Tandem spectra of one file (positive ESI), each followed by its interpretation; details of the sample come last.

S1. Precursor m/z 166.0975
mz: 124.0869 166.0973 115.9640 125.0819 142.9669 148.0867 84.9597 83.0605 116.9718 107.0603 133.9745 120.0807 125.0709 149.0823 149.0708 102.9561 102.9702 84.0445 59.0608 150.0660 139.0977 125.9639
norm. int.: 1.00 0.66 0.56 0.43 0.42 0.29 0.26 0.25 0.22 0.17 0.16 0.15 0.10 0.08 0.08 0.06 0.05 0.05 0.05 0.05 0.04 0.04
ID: Ion formula probably C8H12N3O+. Retention 8.2 min.

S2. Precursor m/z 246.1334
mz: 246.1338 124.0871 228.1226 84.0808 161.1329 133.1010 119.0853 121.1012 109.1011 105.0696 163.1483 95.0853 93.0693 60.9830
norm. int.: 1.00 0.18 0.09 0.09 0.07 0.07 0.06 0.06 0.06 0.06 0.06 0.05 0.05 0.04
label: [C11H20NO5+ precursor] - [C11H18NO4+ (loss of H2O)] [C5H10N+] - [C10H13+] [C9H11+] [C9H13+] [C8H13+] [C8H9+] - [C7H11+] [C7H9+] -
ID: Ion formula probably C11H20NO5+. The call may need more than this one scan. Retention 8.3 min.

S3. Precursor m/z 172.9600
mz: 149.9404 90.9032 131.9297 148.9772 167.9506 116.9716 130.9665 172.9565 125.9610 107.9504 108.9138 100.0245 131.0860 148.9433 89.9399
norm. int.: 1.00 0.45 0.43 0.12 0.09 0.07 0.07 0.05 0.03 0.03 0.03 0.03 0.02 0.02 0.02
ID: Reads as inorganic or metal-containing ion. Retention 8.3 min.

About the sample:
Source given for the study: C57BL/6N
Instrument: Q Exactive
Extract: methanol-water (1:1)
Time: post stress
Material: control food
Method: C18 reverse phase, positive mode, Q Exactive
Latitude and longitude as deposited: 42.06 N, 87.67 W
Title: ONR Primary - Stool
Tags: sleep, GNPS, ONR, Stool, Metabolomics
